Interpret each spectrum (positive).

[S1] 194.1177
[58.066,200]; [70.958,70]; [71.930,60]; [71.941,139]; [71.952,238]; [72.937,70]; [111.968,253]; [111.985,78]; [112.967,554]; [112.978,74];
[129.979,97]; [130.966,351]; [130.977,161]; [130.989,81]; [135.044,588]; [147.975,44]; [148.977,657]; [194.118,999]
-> The ion is C11H16NO2+. Much of the strong signal is not assigned to this ion. Retention time: 6.4 min.

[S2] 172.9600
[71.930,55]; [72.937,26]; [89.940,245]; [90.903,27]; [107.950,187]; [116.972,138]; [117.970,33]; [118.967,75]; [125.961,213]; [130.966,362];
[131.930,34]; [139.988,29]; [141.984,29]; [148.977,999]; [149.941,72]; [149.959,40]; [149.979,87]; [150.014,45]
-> Reads as inorganic or metal-containing ion. (p = 0.80). Retention time: 6.4 min.

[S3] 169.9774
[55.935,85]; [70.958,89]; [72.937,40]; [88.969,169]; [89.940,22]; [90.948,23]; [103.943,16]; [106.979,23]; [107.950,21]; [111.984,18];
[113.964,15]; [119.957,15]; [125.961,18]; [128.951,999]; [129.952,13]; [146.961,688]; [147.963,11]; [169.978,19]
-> Reads as inorganic or metal-containing ion. (p = 0.80). Retention time: 6.4 min.

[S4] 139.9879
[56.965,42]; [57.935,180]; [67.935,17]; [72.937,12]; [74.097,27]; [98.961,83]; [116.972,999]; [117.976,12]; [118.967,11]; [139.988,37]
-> Reads as inorganic or metal-containing ion. This scan alone may not settle the call. (p = 0.78). Retention time: 6.5 min.

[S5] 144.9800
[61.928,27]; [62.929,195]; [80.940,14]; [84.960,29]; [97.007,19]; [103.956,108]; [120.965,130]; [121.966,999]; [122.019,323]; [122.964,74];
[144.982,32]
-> Reads as inorganic or metal-containing ion. (p = 0.80). Retention time: 6.6 min.

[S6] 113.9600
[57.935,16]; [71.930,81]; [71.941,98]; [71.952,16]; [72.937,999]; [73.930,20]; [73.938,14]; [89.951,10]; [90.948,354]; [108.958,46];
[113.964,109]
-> Reads as inorganic or metal-containing ion. (p = 0.80). Retention time: 6.4 min.

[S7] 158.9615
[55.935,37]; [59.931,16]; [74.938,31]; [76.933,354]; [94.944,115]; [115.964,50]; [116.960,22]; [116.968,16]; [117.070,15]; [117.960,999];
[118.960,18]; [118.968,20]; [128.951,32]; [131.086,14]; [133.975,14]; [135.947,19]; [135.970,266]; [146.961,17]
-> Reads as inorganic or metal-containing ion. (p = 0.80). Retention time: 6.6 min.

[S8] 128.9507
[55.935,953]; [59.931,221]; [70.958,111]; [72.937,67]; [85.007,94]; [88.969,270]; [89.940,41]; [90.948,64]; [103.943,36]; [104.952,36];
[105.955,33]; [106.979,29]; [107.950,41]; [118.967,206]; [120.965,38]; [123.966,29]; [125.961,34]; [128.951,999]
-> Reads as inorganic or metal-containing ion. (p = 0.80). Retention time: 6.4 min.

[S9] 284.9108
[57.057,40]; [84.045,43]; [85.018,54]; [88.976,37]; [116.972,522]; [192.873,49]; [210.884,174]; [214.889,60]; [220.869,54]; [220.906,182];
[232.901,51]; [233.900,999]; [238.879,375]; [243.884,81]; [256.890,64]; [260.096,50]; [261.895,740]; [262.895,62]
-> Reads as inorganic or metal-containing ion. (p = 0.80). Retention time: 6.5 min.

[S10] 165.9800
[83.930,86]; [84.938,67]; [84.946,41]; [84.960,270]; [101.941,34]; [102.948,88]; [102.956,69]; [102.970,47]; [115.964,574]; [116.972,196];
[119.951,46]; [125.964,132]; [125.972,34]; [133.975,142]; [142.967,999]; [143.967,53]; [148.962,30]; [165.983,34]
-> Reads as inorganic or metal-containing ion. (p = 0.80). Retention time: 6.5 min.

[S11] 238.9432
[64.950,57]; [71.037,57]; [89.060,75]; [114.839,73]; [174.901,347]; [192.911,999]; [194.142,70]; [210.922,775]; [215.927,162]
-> Reads as inorganic or metal-containing ion. (p = 0.80). Retention time: 6.6 min.

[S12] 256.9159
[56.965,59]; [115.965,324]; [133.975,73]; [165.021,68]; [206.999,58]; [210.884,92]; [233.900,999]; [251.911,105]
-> Reads as inorganic or metal-containing ion. (p = 0.80). Retention time: 6.4 min.

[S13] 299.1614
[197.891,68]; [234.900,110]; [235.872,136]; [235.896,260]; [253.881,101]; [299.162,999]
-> Tentative composition C12H28O6P+. This scan alone may not settle the call. Retention time: 6.4 min.

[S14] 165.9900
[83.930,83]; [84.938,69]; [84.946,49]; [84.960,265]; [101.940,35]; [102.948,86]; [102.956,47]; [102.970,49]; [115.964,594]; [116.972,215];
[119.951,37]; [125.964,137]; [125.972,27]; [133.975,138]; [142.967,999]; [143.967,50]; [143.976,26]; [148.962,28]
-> Reads as inorganic or metal-containing ion. (p = 0.80). Retention time: 6.4 min.

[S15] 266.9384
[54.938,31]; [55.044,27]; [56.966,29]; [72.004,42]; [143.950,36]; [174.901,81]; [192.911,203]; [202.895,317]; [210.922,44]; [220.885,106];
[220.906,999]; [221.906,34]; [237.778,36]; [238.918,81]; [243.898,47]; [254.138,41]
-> Reads as inorganic or metal-containing ion. (p = 0.80). Retention time: 6.4 min.

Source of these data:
Source: Mus musculus
Acquired on: Q Exactive
Extract: methanol-water (1:1)
Method: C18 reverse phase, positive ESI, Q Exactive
Material: ovary
Sex: female
Dataset: ABX 3D Mouse Plates 17-21
